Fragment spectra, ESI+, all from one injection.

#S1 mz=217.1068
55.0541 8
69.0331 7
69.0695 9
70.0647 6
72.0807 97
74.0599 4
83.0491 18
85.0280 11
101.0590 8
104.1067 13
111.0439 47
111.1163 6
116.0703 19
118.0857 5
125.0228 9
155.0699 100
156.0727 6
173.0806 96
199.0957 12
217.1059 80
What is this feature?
C10H17O5+; most likely C10H16O5 as [M+H]+. No structure assigned. RT 90 s.
Fragment ions: 55.0541 C4H7+ | 69.0331 C4H5O+ | 69.0695 C5H9+ | 83.0491 C5H7O+ | 85.0280 C4H5O2+ | 101.0590 C5H9O2+ | 111.0439 C6H7O2+ | 111.1163 C8H15+ | 155.0699 C8H11O3+ | 173.0806 C8H13O4+ | 199.0957 C10H15O4+ | 217.1059 C10H17O5+ (precursor)

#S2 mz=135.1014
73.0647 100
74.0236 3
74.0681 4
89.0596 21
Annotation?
[M+H]+ of C6H14O3, probably 2-(2-Ethoxyethoxy)ethanol, CCOCCOCCO. Class: Organooxygen compounds. RT 95 s.
Fragment ions: 73.0647 C4H9O+ from *CCOCC | 89.0596 C4H9O2+
Possible structures for C6H14O3 [M+H]+ (probability): 2-(2-Ethoxyethoxy)ethanol, CCOCCOCCO: 0.80 | not listed: 0.20

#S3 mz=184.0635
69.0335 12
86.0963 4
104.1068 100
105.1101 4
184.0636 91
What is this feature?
Tentative composition C5H14NO4S+. RT 100 s.
Fragment ions: 69.0335 C4H5O+ | 104.1068 C5H14NO+ | 184.0636 C5H14NO4S+ (precursor)

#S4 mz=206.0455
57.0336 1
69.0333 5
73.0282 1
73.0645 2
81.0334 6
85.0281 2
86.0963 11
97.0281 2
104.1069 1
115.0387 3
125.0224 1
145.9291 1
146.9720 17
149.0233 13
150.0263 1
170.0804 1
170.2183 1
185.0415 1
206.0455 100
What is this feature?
[M+Na]+ of C5H13NO4S, probably choline sulfate, C[N+](C)(C)CCOS(=O)(=O)[O-]. Class: Organic sulfuric acids and derivatives. RT 93 s.
Fragment ions: 57.0336 C3H5O+ | 69.0333 C4H5O+ | 73.0282 C3H5O2+ | 73.0645 C4H9O+ | 81.0334 C5H5O+ | 85.0281 C4H5O2+ | 86.0963 C5H12N+ | 97.0281 C5H5O2+ | 115.0387 C5H7O3+ | 146.9720 C2H4NaO4S+ | 206.0455 C5H13NNaO4S+ (precursor)
Possible structures for C5H13NO4S [M+Na]+ (probability): choline sulfate, C[N+](C)(C)CCOS(=O)(=O)[O-]: 0.72 | not listed: 0.28

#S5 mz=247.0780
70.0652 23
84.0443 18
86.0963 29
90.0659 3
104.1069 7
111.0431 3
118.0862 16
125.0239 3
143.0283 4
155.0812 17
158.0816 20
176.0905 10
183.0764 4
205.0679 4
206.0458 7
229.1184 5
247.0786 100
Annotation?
Losses from the precursor: C2H2O to 205.0679. By mass alone: 155.0812 C7H11N2O2+. RT 96 s.

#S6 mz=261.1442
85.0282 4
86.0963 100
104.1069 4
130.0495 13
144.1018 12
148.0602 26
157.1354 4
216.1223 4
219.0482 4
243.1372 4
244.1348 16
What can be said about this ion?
Likely Leu-Glu, CC(C)CC(N)C(=O)NC(CCC(=O)O)C(=O)O or a close isomer (C11H20N2O5, [M+H]+). Class: Carboxylic acids and derivatives. RT 95 s.
Fragment ions: 85.0282 C4H5O2+ | 86.0963 C5H12N+ | 130.0495 C5H8NO3+ | 144.1018 C7H14NO2+ | 148.0602 C5H10NO4+
Possible structures for C11H20N2O5 [M+H]+ (probability): Leu-Glu, CC(C)CC(N)C(=O)NC(CCC(=O)O)C(=O)O: 0.84 | not listed: 0.16

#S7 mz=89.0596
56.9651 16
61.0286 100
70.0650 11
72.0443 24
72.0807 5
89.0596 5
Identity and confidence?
Losses from the precursor: C2H4 to 61.0286. By mass alone: 61.0286 C2H5O2+. RT 98 s.

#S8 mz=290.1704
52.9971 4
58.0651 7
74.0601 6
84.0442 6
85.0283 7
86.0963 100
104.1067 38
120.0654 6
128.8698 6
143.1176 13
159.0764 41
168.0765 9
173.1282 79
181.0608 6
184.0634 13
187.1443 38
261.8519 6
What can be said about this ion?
C12H24N3O5+; most likely C12H23N3O5 as [M+H]+. No structure assigned. This scan alone may not settle the call. RT 98 s.
Fragment ions: 58.0651 C3H8N+ | 74.0601 C3H8NO+ | 84.0442 C4H6NO+ | 85.0283 C4H5O2+ | 86.0963 C5H12N+ | 104.1067 C5H14NO+ | 120.0654 C4H10NO3+ | 143.1176 C7H15N2O+ | 159.0764 C6H11N2O3+ | 173.1282 C8H17N2O2+ | 187.1443 C9H19N2O2+
Possible structures for C12H23N3O5 [M+H]+ (probability): Ser-Ala-Ile, CCC(C)C(NC(=O)C(C)NC(=O)C(N)CO)C(=O)O: 0.15 | Ala-Ser-Ile, CCC(C)C(NC(=O)C(CO)NC(=O)C(C)N)C(=O)O: 0.05 | Leu-Gly-Thr, CC(C)CC(N)C(=O)NCC(=O)NC(C(=O)O)C(C)O: 0.05 | Thr-Gly-Leu, CC(C)CC(NC(=O)CNC(=O)C(N)C(C)O)C(=O)O: 0.04 | not listed: 0.71

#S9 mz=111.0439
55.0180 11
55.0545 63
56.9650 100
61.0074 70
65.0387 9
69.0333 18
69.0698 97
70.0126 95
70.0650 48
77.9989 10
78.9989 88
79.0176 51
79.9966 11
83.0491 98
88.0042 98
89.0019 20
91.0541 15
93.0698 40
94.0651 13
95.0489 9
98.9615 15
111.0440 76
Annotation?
Losses from the precursor: CO to 83.0491, CH4O to 79.0176, C2H2O to 69.0333. By mass alone: 95.0489 C6H7O+, 83.0491 C5H7O+, 79.0176 C5H3O+, 69.0333 C4H5O+, 65.0387 C5H5+, 55.0545 C4H7+, 55.0180 C3H3O+. RT 99 s.

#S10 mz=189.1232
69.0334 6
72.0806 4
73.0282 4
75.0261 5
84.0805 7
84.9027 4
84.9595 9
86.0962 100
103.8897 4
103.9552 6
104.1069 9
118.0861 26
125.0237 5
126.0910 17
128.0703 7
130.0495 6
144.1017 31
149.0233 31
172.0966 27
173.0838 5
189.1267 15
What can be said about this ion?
C8H17N2O3+; most likely C8H16N2O3 as [M+H]+. No structure assigned. RT 95 s.
Fragment ions: 69.0334 C4H5O+ | 84.0805 C5H10N+ | 86.0962 C5H12N+ | 104.1069 C5H14NO+ | 118.0861 C5H12NO2+ | 126.0910 C7H12NO+ | 128.0703 C6H10NO2+ | 130.0495 C5H8NO3+ | 144.1017 C7H14NO2+ | 172.0966 C8H14NO3+

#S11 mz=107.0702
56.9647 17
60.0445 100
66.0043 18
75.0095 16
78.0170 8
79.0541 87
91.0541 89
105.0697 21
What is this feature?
C4H11O3+; most likely C4H10O3 as [M+H]+. No structure assigned. Much of the strong signal is not assigned to this ion. RT 93 s.

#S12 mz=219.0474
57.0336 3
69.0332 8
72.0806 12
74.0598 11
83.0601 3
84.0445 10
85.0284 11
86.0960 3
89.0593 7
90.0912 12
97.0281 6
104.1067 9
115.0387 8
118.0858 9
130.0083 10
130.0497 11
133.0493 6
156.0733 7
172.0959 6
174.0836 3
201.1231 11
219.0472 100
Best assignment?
By mass alone: 133.0493 C5H9O4+, 89.0593 C4H9O2+, 84.0445 C4H6NO+, 83.0601 C4H7N2+, 69.0332 C4H5O+, 57.0336 C3H5O+. RT 95 s.

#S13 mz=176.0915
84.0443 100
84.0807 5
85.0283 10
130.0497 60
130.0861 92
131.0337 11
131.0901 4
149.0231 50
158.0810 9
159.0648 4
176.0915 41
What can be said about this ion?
[M+H]+ of C7H13NO4, probably Poly(gamma-ethyl L-glutamate), CCOC(=O)CCC(N)C(=O)O. Class: Carboxylic acids and derivatives. RT 92 s.
Fragment ions: 84.0443 C4H6NO+ | 84.0807 C5H10N+ | 85.0283 C4H5O2+ | 130.0497 C5H8NO3+ | 130.0861 C6H12NO2+ | 131.0337 C5H7O4+ | 158.0810 C7H12NO3+ | 176.0915 C7H14NO4+ (precursor)
Possible structures for C7H13NO4 [M+H]+ (probability): Poly(gamma-ethyl L-glutamate), CCOC(=O)CCC(N)C(=O)O: 0.75 | not listed: 0.25

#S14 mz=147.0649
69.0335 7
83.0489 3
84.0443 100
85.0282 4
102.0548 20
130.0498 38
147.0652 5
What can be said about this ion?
Tentative composition C6H11O4+. Possibly formed in the source. Much of the strong signal is not assigned to this ion. RT 90 s.

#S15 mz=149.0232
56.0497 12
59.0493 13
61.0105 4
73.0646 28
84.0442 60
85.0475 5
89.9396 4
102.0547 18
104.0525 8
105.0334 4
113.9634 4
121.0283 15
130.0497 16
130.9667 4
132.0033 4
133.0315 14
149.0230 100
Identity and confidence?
Tentative composition C8H5O3+. Much of the strong signal is not assigned to this ion. RT 98 s.

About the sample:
Listed for the study as a whole: Aspergillaceae sp., Meruliaceae sp.
Instrument: Q Exactive Plus
Sample metadata: material: surface swab of wetted wood coupon (microbial growth); extract: ethanol swab extract; method: reverse phase LC-MS/MS, Q Exactive Plus
Data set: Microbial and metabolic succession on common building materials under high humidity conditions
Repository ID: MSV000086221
